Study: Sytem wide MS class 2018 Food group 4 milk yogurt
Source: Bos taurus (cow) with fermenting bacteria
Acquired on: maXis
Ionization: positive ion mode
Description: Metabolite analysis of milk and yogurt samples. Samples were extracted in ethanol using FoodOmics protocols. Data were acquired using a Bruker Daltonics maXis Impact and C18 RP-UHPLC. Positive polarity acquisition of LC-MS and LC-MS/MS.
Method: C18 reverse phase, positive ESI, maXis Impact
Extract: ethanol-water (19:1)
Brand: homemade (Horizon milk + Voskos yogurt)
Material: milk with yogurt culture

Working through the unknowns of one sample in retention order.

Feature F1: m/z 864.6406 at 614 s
256.2643 125 C16H34NO+
264.2690 20
266.2853 48 C18H36N+
267.2853 28
284.2950 287 C18H38NO+
285.2996 50
302.3059 111 C18H40NO2+
303.3093 22
504.5197 48
505.5222 24
514.4558 25
520.5170 26
522.5245 999 C34H68NO2+
523.5305 436
524.5302 83
540.5358 827 C34H70NO3+
541.5410 370
542.5414 53
638.4551 30
639.4594 21
697.5319 52
Interpretation: Tentatively the lipid Hex2Cer 34:0;O2 (C46H89NO13, [M+H]+). (p = 0.63)

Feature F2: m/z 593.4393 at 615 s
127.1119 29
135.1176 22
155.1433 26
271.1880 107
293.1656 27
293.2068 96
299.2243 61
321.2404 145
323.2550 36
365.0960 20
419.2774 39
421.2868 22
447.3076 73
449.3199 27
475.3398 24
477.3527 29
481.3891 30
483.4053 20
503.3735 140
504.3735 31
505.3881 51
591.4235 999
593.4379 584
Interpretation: Ion formula probably C33H62NaO7+.

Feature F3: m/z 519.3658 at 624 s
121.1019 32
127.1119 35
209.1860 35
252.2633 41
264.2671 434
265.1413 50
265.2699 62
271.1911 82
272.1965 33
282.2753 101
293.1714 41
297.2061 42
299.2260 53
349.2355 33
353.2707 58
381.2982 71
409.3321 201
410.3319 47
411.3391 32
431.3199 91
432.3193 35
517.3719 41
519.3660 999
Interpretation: Low-mass fragments fit 127.1119 C8H15O+, 121.1019 C9H13+.

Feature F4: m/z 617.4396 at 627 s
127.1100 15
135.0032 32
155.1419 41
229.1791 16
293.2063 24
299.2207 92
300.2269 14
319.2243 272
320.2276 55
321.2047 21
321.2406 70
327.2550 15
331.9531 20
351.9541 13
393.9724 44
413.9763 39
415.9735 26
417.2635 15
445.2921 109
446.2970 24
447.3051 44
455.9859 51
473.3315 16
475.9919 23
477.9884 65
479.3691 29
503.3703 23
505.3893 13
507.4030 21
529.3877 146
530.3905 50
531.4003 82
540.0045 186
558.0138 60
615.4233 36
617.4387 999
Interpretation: Ion formula probably C35H62NaO7+.

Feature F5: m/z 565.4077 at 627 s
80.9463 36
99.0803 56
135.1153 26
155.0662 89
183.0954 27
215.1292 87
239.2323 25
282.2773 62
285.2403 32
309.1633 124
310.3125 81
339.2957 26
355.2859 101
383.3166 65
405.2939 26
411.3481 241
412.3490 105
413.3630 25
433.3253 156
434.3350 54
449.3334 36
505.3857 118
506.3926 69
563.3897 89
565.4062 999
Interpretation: Precursor loses C2H4O2 to 505.3857. Low-mass fragments fit 99.0803 C6H11O+.

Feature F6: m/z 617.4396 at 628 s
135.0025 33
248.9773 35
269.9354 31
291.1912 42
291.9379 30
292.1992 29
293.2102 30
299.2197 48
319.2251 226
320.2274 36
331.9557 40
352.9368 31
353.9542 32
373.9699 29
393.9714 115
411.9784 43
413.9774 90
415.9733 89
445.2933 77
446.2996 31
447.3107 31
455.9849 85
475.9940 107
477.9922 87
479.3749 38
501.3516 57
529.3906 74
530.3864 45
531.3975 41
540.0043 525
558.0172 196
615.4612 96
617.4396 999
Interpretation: Ion formula probably C35H62NaO7+.

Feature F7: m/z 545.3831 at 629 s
243.1594 101 C13H23O4+
244.1654 21
265.1447 54 C15H21O4+
407.3165 124 C25H43O4+
408.3187 34
429.2959 64
435.3466 122
436.3485 50
457.3313 74 C29H45O4+ loss of C2H9NaO2
458.3317 31
545.3815 999 precursor
Interpretation: Ion formula probably C31H54NaO6+.

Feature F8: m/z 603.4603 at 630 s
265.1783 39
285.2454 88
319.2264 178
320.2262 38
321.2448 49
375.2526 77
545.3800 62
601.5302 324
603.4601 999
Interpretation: The ion is C35H64NaO6+.

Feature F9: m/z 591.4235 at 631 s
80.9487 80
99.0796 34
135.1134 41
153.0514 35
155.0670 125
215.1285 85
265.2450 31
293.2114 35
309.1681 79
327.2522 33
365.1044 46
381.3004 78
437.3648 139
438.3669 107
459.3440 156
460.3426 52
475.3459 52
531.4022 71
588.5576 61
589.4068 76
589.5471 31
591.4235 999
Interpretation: Precursor loses C2H4O2 to 531.4022. Low-mass fragments fit 135.1134 C5H15N2O2+.

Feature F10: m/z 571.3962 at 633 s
95.0860 45 C7H11+
127.1104 89
271.1902 146 C15H27O4+
272.1938 62
293.1706 95
301.2094 47
405.3019 62 C25H41O4+
433.3288 77 C25H46NaO4+
437.3557 44
455.3154 52 C27H44NaO4+
456.3173 57
461.3613 104
465.3952 104 C29H53O4+
483.3481 52 C31H47O4+ loss of C2H9NaO2
569.3079 61
571.3973 999 precursor
Interpretation: Ion formula probably C33H56NaO6+.

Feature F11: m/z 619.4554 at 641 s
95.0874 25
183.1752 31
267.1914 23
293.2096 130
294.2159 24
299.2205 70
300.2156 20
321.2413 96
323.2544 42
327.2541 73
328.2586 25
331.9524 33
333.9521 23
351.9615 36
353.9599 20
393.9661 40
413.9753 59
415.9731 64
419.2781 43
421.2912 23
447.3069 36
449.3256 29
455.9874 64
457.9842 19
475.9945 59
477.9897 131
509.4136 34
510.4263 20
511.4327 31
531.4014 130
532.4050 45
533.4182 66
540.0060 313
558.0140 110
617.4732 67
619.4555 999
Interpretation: Ion formula probably C35H64NaO7+.

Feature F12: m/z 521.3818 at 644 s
99.0819 23
123.1179 14 C9H15+
127.1137 32
155.1458 41
183.1710 42
211.2108 16
248.2376 30
264.2661 15
271.1902 104 C15H27O4+
293.1726 63 C15H26NaO4+
299.2210 158 C17H31O4+
300.2236 38
321.2058 76
327.2532 77 C19H35O4+
328.2578 25
350.2365 16
355.2876 55
356.2860 15
377.2677 31 C21H38NaO4+
381.3282 19
383.3171 272 C23H43O4+
384.3200 67
405.2973 90 C23H42NaO4+
406.3035 22
411.3474 116 C25H47O4+
412.3542 21
433.3321 38 C27H45O4+ loss of C2H9NaO2
521.3822 999 precursor
Interpretation: Ion formula probably C29H54NaO6+.

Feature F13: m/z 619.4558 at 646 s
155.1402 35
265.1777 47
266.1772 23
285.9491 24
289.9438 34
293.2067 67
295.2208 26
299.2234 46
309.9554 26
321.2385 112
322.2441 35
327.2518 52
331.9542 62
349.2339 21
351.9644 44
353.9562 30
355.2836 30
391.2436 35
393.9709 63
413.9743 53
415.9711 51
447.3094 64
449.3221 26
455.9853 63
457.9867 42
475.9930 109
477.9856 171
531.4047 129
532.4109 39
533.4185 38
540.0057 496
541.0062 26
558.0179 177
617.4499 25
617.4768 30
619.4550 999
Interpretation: Ion formula probably C35H64NaO7+.

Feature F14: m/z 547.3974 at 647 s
135.1137 44
299.2240 52
325.2390 72 C19H33O4+
353.2726 61
355.2845 58 C21H39O4+
377.2621 33
409.3300 189 C23H46NaO4+
431.3182 57
437.3648 34 C27H49O4+
545.4091 48
547.3981 999 precursor
Interpretation: Ion formula probably C31H56NaO6+.

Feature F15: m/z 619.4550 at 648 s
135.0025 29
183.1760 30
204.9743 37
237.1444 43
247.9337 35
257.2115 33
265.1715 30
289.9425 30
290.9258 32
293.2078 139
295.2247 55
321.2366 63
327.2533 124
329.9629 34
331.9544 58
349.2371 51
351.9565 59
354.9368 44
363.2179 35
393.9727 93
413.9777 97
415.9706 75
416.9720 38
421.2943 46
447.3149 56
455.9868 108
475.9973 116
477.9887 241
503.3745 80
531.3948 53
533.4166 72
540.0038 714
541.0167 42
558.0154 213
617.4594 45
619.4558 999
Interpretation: Ion formula probably C35H64NaO7+. Some main peaks are unassigned, so the spectrum may be mixed.

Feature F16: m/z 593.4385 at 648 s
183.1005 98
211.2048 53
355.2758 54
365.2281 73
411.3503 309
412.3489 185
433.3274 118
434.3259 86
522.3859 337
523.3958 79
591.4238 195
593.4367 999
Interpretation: Ion formula probably C33H62NaO7+. This scan alone may not settle the call.
